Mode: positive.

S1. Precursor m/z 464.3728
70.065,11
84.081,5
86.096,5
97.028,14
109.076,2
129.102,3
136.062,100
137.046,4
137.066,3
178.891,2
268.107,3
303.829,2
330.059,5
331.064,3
Small ions: 136.062 C5H6N5+, 97.028 C5H5O2+, 86.096 C5H12N+, 70.065 C4H8N+. Possible markers: 136.062 (protonated adenine). No formula scored well. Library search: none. RT 1.0 min.

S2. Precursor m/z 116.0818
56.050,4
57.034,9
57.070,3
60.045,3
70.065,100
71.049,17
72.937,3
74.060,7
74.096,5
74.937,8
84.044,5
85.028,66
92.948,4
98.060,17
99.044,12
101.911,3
C4H10N3O+; most likely C4H9N3O as [M+H]+. No structure assigned. RT 1.1 min.

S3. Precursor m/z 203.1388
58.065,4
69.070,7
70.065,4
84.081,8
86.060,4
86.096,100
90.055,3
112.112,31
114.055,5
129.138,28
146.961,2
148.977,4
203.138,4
C9H19N2O3+; most likely C9H18N2O3 as [M+H]+. No structure assigned. Likely class: Carboxylic acids and derivatives. This scan alone may not settle the call. RT 1.2 min.
Ranked candidates for C9H18N2O3 [M+H]+: Ala-Leu, CC(C)CC(NC(=O)C(C)N)C(=O)O, p=0.17 | Ala-Ile, CCC(C)C(NC(=O)C(C)N)C(=O)O, p=0.16 | something else, p=0.67
Assigned peaks: 203.138 C9H19N2O3+ precursor | 129.138 C7H17N2+ | 114.055 C5H8NO2+ | 112.112 C7H14N+ | 86.096 C5H12N+ | 86.060 C4H8NO+ | 84.081 C5H10N+ | 70.065 C4H8N+ | 69.070 C5H9+ | 58.065 C3H8N+

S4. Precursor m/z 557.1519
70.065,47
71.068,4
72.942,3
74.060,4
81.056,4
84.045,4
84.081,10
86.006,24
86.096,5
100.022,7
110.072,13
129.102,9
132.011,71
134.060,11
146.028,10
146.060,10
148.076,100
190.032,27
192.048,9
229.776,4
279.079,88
[2M+H]+ of C13H14N2O3S; best candidate, uncertain: O=C(O)C1CSC(Cc2c[nH]c3ccc(O)cc23)N1. This ion alone may not settle the call. RT 3.0 min.
Assigned peaks: 190.032 C10H8NOS+ | 148.076 C9H10NO+ | 146.060 C9H8NO+ | 146.028 C5H8NO2S+ | 134.060 C8H8NO+ | 132.011 C4H6NO2S+ | 129.102 C6H13N2O+ | 110.072 C5H8N3+ | 100.022 C4H6NS+ | 86.096 C5H12N+ | 86.006 C3H4NS+ | 84.081 C5H10N+ | 84.045 C4H6NO+ | 70.065 C4H8N+

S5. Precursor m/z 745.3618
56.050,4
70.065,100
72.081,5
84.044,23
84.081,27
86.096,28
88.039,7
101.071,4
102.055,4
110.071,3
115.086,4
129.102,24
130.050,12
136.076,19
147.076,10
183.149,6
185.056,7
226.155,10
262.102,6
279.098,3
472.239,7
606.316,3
Small ions: 147.076 C5H11N2O3+, 136.076 C8H10NO+, 130.050 C5H8NO3+, 129.102 C6H13N2O+, 88.039 C3H6NO2+, 86.096 C5H12N+, 84.081 C5H10N+, 84.044 C4H6NO+, 70.065 C4H8N+. Possible markers: 136.076 (tyrosine immonium), 86.096 (leucine or isoleucine immonium), 84.081 (lysine or pipecolate immonium). No formula scored well. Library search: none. RT 3.7 min.

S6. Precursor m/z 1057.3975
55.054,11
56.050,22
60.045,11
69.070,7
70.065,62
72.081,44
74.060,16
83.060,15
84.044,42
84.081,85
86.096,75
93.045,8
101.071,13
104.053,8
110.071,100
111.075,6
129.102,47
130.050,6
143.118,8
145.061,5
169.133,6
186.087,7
Small ions: 169.133 C9H17N2O+, 145.061 C5H9N2O3+, 143.118 C7H15N2O+, 130.050 C5H8NO3+, 129.102 C6H13N2O+, 110.071 C5H8N3+, 101.071 C4H9N2O+, 93.045 C5H5N2+, 86.096 C5H12N+, 84.081 C5H10N+, 84.044 C4H6NO+, 83.060 C4H7N2+, 74.060 C3H8NO+, 72.081 C4H10N+, 70.065 C4H8N+, 69.070 C5H9+, 60.045 C2H6NO+, 56.050 C3H6N+, 55.054 C4H7+. Possible markers: 110.071 (histidine immonium), 86.096 (leucine or isoleucine immonium), 84.081 (lysine or pipecolate immonium). No formula scored well. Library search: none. RT 4.2 min.

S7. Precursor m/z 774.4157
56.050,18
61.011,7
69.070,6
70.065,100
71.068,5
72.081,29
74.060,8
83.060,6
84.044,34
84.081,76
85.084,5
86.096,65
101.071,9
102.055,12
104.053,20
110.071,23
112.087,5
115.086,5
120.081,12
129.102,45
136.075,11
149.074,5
Small ions: 136.075 C8H10NO+, 129.102 C6H13N2O+, 120.081 C8H10N+, 115.086 C5H11N2O+, 110.071 C5H8N3+, 102.055 C4H8NO2+, 101.071 C4H9N2O+, 86.096 C5H12N+, 84.081 C5H10N+, 84.044 C4H6NO+, 83.060 C4H7N2+, 74.060 C3H8NO+, 72.081 C4H10N+, 70.065 C4H8N+, 69.070 C5H9+, 56.050 C3H6N+. Possible markers: 110.071 (histidine immonium), 86.096 (leucine or isoleucine immonium), 84.081 (lysine or pipecolate immonium). No formula scored well. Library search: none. RT 4.4 min.

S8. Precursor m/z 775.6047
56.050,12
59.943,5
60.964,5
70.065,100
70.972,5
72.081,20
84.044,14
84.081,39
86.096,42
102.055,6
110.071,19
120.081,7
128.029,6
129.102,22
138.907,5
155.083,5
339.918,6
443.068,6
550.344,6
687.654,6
Small ions: 129.102 C6H13N2O+, 120.081 C8H10N+, 110.071 C5H8N3+, 102.055 C4H8NO2+, 86.096 C5H12N+, 84.081 C5H10N+, 84.044 C4H6NO+, 72.081 C4H10N+, 70.065 C4H8N+, 56.050 C3H6N+. Possible markers: 110.071 (histidine immonium), 86.096 (leucine or isoleucine immonium), 84.081 (lysine or pipecolate immonium). No formula scored well. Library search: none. RT 4.4 min.

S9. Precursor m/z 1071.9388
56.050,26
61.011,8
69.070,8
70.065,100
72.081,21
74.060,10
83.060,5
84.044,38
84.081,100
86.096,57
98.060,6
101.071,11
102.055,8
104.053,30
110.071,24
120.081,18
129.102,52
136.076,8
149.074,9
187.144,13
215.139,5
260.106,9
Small ions: 136.076 C8H10NO+, 129.102 C6H13N2O+, 120.081 C8H10N+, 110.071 C5H8N3+, 102.055 C4H8NO2+, 101.071 C4H9N2O+, 86.096 C5H12N+, 84.081 C5H10N+, 84.044 C4H6NO+, 83.060 C4H7N2+, 74.060 C3H8NO+, 72.081 C4H10N+, 70.065 C4H8N+, 69.070 C5H9+, 56.050 C3H6N+. Possible markers: 120.081 (phenylalanine immonium), 110.071 (histidine immonium), 86.096 (leucine or isoleucine immonium). No formula scored well. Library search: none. RT 4.4 min.

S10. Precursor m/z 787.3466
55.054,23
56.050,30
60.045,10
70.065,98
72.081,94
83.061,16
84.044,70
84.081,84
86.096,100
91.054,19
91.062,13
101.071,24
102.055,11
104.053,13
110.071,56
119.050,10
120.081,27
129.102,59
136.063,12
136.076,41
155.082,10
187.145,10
Ion formula probably C35H52N6NaO13+. This ion alone may not settle the call. RT 4.5 min.
Assigned peaks: 155.082 C7H11N2O2+ | 136.076 C8H10NO+ | 129.102 C6H13N2O+ | 120.081 C8H10N+ | 119.050 C8H7O+ | 110.071 C5H8N3+ | 102.055 C4H8NO2+ | 101.071 C4H9N2O+ | 91.054 C7H7+ | 86.096 C5H12N+ | 84.081 C5H10N+ | 84.044 C4H6NO+ | 83.061 C4H7N2+ | 72.081 C4H10N+ | 70.065 C4H8N+ | 60.045 C2H6NO+ | 56.050 C3H6N+ | 55.054 C4H7+

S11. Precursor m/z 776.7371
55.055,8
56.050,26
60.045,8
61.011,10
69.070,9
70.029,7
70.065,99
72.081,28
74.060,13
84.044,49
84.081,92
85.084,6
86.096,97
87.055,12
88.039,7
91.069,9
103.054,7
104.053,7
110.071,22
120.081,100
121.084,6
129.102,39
Small ions: 129.102 C6H13N2O+, 120.081 C8H10N+, 110.071 C5H8N3+, 103.054 C8H7+, 88.039 C3H6NO2+, 87.055 C3H7N2O+, 86.096 C5H12N+, 84.081 C5H10N+, 84.044 C4H6NO+, 74.060 C3H8NO+, 72.081 C4H10N+, 70.065 C4H8N+, 70.029 C3H4NO+, 69.070 C5H9+, 60.045 C2H6NO+, 56.050 C3H6N+, 55.055 C4H7+. Possible markers: 120.081 (phenylalanine immonium), 110.071 (histidine immonium), 86.096 (leucine or isoleucine immonium). No formula scored well. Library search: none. RT 4.6 min.

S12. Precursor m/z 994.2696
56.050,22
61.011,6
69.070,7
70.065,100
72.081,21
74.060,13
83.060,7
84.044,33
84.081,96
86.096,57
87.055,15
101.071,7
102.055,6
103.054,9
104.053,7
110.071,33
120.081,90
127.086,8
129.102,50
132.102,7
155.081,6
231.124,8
Small ions: 155.081 C7H11N2O2+, 132.102 C6H14NO2+, 129.102 C6H13N2O+, 127.086 C6H11N2O+, 120.081 C8H10N+, 110.071 C5H8N3+, 103.054 C8H7+, 102.055 C4H8NO2+, 101.071 C4H9N2O+, 87.055 C3H7N2O+, 86.096 C5H12N+, 84.081 C5H10N+, 84.044 C4H6NO+, 83.060 C4H7N2+, 74.060 C3H8NO+, 72.081 C4H10N+, 70.065 C4H8N+, 69.070 C5H9+, 56.050 C3H6N+. Possible markers: 120.081 (phenylalanine immonium), 110.071 (histidine immonium), 86.096 (leucine or isoleucine immonium). No formula scored well. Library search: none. RT 4.6 min.

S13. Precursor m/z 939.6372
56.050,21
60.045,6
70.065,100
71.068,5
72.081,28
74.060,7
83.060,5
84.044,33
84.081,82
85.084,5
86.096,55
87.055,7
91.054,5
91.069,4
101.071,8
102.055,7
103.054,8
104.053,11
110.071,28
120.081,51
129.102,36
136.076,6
Small ions: 136.076 C8H10NO+, 129.102 C6H13N2O+, 120.081 C8H10N+, 110.071 C5H8N3+, 103.054 C8H7+, 102.055 C4H8NO2+, 101.071 C4H9N2O+, 87.055 C3H7N2O+, 86.096 C5H12N+, 84.081 C5H10N+, 84.044 C4H6NO+, 83.060 C4H7N2+, 74.060 C3H8NO+, 72.081 C4H10N+, 70.065 C4H8N+, 60.045 C2H6NO+, 56.050 C3H6N+. Possible markers: 120.081 (phenylalanine immonium), 110.071 (histidine immonium), 86.096 (leucine or isoleucine immonium). No formula scored well. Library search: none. RT 4.6 min.

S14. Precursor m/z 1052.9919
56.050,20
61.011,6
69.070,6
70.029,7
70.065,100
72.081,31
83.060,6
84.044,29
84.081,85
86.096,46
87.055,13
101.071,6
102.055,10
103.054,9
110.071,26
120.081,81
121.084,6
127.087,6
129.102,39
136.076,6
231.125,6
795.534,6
Small ions: 136.076 C8H10NO+, 129.102 C6H13N2O+, 127.087 C6H11N2O+, 120.081 C8H10N+, 110.071 C5H8N3+, 103.054 C8H7+, 102.055 C4H8NO2+, 101.071 C4H9N2O+, 87.055 C3H7N2O+, 86.096 C5H12N+, 84.081 C5H10N+, 84.044 C4H6NO+, 83.060 C4H7N2+, 72.081 C4H10N+, 70.065 C4H8N+, 70.029 C3H4NO+, 69.070 C5H9+, 56.050 C3H6N+. Possible markers: 120.081 (phenylalanine immonium), 110.071 (histidine immonium), 86.096 (leucine or isoleucine immonium). No formula scored well. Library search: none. RT 4.7 min.

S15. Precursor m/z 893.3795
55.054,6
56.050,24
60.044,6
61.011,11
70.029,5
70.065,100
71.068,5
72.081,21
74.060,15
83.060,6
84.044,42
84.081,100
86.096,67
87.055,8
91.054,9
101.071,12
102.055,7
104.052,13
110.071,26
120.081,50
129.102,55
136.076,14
Small ions: 136.076 C8H10NO+, 129.102 C6H13N2O+, 120.081 C8H10N+, 110.071 C5H8N3+, 102.055 C4H8NO2+, 101.071 C4H9N2O+, 91.054 C7H7+, 87.055 C3H7N2O+, 86.096 C5H12N+, 84.081 C5H10N+, 84.044 C4H6NO+, 83.060 C4H7N2+, 74.060 C3H8NO+, 72.081 C4H10N+, 70.065 C4H8N+, 70.029 C3H4NO+, 60.044 C2H6NO+, 56.050 C3H6N+, 55.054 C4H7+. Possible markers: 120.081 (phenylalanine immonium), 110.071 (histidine immonium), 86.096 (leucine or isoleucine immonium). No formula scored well. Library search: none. RT 4.7 min.

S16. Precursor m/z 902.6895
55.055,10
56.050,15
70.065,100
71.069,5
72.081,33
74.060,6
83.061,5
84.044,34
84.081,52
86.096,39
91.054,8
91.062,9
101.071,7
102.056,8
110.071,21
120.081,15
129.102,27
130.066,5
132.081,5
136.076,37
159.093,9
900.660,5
Small ions: 136.076 C8H10NO+, 130.066 C9H8N+, 129.102 C6H13N2O+, 120.081 C8H10N+, 110.071 C5H8N3+, 101.071 C4H9N2O+, 91.054 C7H7+, 86.096 C5H12N+, 84.081 C5H10N+, 84.044 C4H6NO+, 74.060 C3H8NO+, 72.081 C4H10N+, 70.065 C4H8N+, 56.050 C3H6N+, 55.055 C4H7+. Possible markers: 136.076 (tyrosine immonium), 110.071 (histidine immonium), 86.096 (leucine or isoleucine immonium). No formula scored well. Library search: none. RT 4.7 min.

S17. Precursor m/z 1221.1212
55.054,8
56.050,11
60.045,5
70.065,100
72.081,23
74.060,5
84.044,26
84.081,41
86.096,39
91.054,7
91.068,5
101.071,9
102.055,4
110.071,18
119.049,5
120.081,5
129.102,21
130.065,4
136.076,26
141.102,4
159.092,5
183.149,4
Small ions: 159.092 C10H11N2+, 136.076 C8H10NO+, 129.102 C6H13N2O+, 120.081 C8H10N+, 110.071 C5H8N3+, 101.071 C4H9N2O+, 91.054 C7H7+, 86.096 C5H12N+, 84.081 C5H10N+, 84.044 C4H6NO+, 74.060 C3H8NO+, 72.081 C4H10N+, 70.065 C4H8N+, 56.050 C3H6N+, 55.054 C4H7+. Possible markers: 136.076 (tyrosine immonium), 110.071 (histidine immonium), 86.096 (leucine or isoleucine immonium). No formula scored well. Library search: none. RT 4.7 min.

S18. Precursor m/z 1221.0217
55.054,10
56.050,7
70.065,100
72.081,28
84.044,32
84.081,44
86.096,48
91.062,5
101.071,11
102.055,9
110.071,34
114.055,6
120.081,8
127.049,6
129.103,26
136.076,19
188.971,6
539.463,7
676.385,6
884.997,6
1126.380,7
Small ions: 136.076 C8H10NO+, 129.103 C6H13N2O+, 120.081 C8H10N+, 114.055 C5H8NO2+, 110.071 C5H8N3+, 102.055 C4H8NO2+, 101.071 C4H9N2O+, 86.096 C5H12N+, 84.081 C5H10N+, 84.044 C4H6NO+, 72.081 C4H10N+, 70.065 C4H8N+, 56.050 C3H6N+, 55.054 C4H7+. Possible markers: 136.076 (tyrosine immonium), 110.071 (histidine immonium), 86.096 (leucine or isoleucine immonium). No formula scored well. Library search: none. RT 4.7 min.

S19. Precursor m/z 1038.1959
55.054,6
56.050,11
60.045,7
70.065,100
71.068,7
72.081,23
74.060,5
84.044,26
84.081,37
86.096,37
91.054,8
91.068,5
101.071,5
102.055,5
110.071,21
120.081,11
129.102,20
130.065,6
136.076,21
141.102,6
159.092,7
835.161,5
Small ions: 159.092 C10H11N2+, 136.076 C8H10NO+, 130.065 C9H8N+, 129.102 C6H13N2O+, 120.081 C8H10N+, 110.071 C5H8N3+, 102.055 C4H8NO2+, 91.054 C7H7+, 86.096 C5H12N+, 84.081 C5H10N+, 84.044 C4H6NO+, 72.081 C4H10N+, 70.065 C4H8N+, 60.045 C2H6NO+, 56.050 C3H6N+, 55.054 C4H7+. Possible markers: 136.076 (tyrosine immonium), 110.071 (histidine immonium), 86.096 (leucine or isoleucine immonium). No formula scored well. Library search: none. RT 4.8 min.

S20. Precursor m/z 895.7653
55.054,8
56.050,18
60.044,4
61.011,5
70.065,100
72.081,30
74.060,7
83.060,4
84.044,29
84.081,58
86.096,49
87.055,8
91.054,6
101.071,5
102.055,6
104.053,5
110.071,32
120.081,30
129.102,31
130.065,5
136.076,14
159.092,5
Small ions: 159.092 C10H11N2+, 136.076 C8H10NO+, 129.102 C6H13N2O+, 120.081 C8H10N+, 110.071 C5H8N3+, 102.055 C4H8NO2+, 101.071 C4H9N2O+, 91.054 C7H7+, 87.055 C3H7N2O+, 86.096 C5H12N+, 84.081 C5H10N+, 84.044 C4H6NO+, 74.060 C3H8NO+, 72.081 C4H10N+, 70.065 C4H8N+, 56.050 C3H6N+, 55.054 C4H7+. Possible markers: 120.081 (phenylalanine immonium), 110.071 (histidine immonium), 86.096 (leucine or isoleucine immonium). No formula scored well. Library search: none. RT 4.8 min.

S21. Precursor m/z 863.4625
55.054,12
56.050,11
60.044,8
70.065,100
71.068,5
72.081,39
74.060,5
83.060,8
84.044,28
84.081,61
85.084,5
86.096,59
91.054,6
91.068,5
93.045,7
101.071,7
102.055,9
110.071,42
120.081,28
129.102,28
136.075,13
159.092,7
Small ions: 159.092 C10H11N2+, 136.075 C8H10NO+, 129.102 C6H13N2O+, 120.081 C8H10N+, 110.071 C5H8N3+, 102.055 C4H8NO2+, 101.071 C4H9N2O+, 93.045 C5H5N2+, 91.054 C7H7+, 86.096 C5H12N+, 84.081 C5H10N+, 84.044 C4H6NO+, 83.060 C4H7N2+, 72.081 C4H10N+, 70.065 C4H8N+, 60.044 C2H6NO+, 56.050 C3H6N+, 55.054 C4H7+. Possible markers: 120.081 (phenylalanine immonium), 110.071 (histidine immonium), 86.096 (leucine or isoleucine immonium). No formula scored well. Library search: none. RT 4.8 min.

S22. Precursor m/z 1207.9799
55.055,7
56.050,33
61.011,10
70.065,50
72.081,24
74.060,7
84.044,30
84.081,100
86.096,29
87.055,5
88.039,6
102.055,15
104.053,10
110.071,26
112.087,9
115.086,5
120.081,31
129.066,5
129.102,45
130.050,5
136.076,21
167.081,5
Small ions: 136.076 C8H10NO+, 129.102 C6H13N2O+, 120.081 C8H10N+, 112.087 C5H10N3+, 110.071 C5H8N3+, 102.055 C4H8NO2+, 88.039 C3H6NO2+, 86.096 C5H12N+, 84.081 C5H10N+, 84.044 C4H6NO+, 74.060 C3H8NO+, 72.081 C4H10N+, 70.065 C4H8N+, 56.050 C3H6N+, 55.055 C4H7+. Possible markers: 136.076 (tyrosine immonium), 120.081 (phenylalanine immonium), 110.071 (histidine immonium). No formula scored well. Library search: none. RT 4.8 min.

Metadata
Organism or sample type: Mus musculus
Instrument: Q Exactive
Preparation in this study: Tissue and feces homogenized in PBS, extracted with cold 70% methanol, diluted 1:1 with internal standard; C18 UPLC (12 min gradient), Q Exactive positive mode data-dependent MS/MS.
Material: feces
Extract: 70% methanol
Genotype: Baat knockout
Title: BAAT knockout mouse metabolome
Accession: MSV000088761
